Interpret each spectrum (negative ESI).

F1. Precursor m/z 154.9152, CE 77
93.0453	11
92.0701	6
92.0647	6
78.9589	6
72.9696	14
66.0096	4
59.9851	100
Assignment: Reads as inorganic or metal-containing ion. Estimated probability 0.80. RT = 18.4 min

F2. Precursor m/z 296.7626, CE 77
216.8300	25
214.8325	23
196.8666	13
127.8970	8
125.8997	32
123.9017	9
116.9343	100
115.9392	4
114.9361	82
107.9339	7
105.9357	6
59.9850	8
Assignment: Reads as inorganic or metal-containing ion. Estimated probability 0.80. RT = 18.2 min

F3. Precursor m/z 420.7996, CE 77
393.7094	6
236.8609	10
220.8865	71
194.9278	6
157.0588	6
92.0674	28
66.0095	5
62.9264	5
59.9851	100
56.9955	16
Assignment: Reads as inorganic or metal-containing ion. Estimated probability 0.80. RT = 18.3 min

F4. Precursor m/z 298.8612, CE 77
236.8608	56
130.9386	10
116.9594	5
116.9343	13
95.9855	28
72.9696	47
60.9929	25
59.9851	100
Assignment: Reads as inorganic or metal-containing ion. Estimated probability 0.80. RT = 18.1 min

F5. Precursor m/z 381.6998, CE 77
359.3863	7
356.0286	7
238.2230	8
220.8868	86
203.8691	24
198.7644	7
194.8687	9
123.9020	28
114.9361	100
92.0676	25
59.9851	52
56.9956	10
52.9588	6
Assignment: Reads as inorganic or metal-containing ion. Estimated probability 0.80. RT = 18.6 min

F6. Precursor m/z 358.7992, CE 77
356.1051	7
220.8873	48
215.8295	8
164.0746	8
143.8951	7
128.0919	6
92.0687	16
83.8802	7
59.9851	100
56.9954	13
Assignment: Reads as inorganic or metal-containing ion. Estimated probability 0.80. RT = 18.3 min

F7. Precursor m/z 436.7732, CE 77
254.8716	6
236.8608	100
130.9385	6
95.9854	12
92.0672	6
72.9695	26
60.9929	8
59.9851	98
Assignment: Reads as inorganic or metal-containing ion. Estimated probability 0.80. RT = 18.3 min

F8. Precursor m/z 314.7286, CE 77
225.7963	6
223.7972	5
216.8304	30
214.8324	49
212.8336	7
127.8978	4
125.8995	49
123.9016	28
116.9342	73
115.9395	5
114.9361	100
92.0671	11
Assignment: Reads as inorganic or metal-containing ion. Estimated probability 0.80. RT = 18.5 min

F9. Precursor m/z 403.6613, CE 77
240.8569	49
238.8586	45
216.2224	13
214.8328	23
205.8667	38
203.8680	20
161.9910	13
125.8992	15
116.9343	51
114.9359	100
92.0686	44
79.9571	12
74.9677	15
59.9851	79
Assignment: Reads as inorganic or metal-containing ion. Estimated probability 0.80. RT = 18.3 min

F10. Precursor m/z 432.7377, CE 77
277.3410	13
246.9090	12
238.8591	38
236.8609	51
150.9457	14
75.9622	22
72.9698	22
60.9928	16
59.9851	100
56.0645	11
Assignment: Reads as inorganic or metal-containing ion. Estimated probability 0.65. RT = 18.2 min

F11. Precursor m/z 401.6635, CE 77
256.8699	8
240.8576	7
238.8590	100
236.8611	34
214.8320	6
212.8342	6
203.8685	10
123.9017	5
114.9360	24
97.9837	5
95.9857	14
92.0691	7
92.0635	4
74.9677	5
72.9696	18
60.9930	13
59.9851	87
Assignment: Reads as inorganic or metal-containing ion. Estimated probability 0.80. RT = 18.4 min

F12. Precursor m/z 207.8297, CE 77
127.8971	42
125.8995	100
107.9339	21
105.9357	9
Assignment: Reads as inorganic or metal-containing ion. Estimated probability 0.80. RT = 18.2 min

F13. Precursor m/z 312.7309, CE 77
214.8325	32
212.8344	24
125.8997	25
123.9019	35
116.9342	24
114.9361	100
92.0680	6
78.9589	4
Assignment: Reads as inorganic or metal-containing ion. Estimated probability 0.80. RT = 18.4 min

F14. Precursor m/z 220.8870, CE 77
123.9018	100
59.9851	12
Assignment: Reads as inorganic or metal-containing ion. Estimated probability 0.80. RT = 18.5 min

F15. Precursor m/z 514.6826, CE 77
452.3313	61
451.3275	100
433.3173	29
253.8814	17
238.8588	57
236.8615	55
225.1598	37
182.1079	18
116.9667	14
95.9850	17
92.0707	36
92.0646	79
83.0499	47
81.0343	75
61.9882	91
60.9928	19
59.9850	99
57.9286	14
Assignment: Not annotated. RT = 18.3 min

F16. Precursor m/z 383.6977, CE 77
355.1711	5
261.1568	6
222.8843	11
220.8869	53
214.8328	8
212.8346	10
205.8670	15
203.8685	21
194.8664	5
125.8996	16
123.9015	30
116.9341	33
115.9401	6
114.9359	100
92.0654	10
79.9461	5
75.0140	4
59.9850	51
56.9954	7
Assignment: Reads as inorganic or metal-containing ion. Estimated probability 0.80. RT = 18.3 min

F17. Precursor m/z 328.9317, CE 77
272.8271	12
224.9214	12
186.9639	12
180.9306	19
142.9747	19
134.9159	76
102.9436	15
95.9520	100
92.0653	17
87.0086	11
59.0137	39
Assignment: Reads as inorganic or metal-containing ion. Estimated probability 0.65. RT = 18.7 min

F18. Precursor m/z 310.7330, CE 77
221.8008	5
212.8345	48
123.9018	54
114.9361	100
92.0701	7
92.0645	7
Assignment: Reads as inorganic or metal-containing ion. Estimated probability 0.80. RT = 18.4 min

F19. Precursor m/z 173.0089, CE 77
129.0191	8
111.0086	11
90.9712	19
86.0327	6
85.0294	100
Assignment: Likely Aconitic acid, O=C(O)C=C(CC(=O)O)C(=O)O (C6H6O6, [M-H]-). Estimated probability 0.85. RT = 18.7 min.
Candidates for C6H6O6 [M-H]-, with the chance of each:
85% Aconitic acid, O=C(O)C=C(CC(=O)O)C(=O)O
15% not listed
Peak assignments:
85.0294: C4H5O2- (loss of C2O4)
111.0086: C5H3O3- (loss of CH2O3)
129.0191: C5H5O4- (loss of CO2)

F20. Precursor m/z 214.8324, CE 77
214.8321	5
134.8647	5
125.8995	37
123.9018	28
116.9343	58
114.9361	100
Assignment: Reads as inorganic or metal-containing ion. Estimated probability 0.80. RT = 18.5 min

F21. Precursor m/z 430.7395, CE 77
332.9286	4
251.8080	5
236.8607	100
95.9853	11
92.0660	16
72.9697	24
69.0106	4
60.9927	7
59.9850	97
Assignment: Reads as inorganic or metal-containing ion. Estimated probability 0.80. RT = 18.2 min

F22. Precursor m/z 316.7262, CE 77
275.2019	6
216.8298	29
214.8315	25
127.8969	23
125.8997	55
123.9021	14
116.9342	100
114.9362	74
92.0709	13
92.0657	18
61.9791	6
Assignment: Reads as inorganic or metal-containing ion. Estimated probability 0.80. RT = 18.4 min

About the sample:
MS platform: Thermo Q Exactive Orbitrap
Sample metadata: run type: pooled QC; method: MS/MS negative mode; chromatography: HILIC; SeQuant ZIC-pHILIC (150 x 4.2 mm, 5 um); material: Cultured cells
Data set: Chemoresistant Cancer Cell Lines are Characterized by Migratory, Amino Acid Metabolism, Protein Catabolism and IFN1 Signalling Perturbations
Accession: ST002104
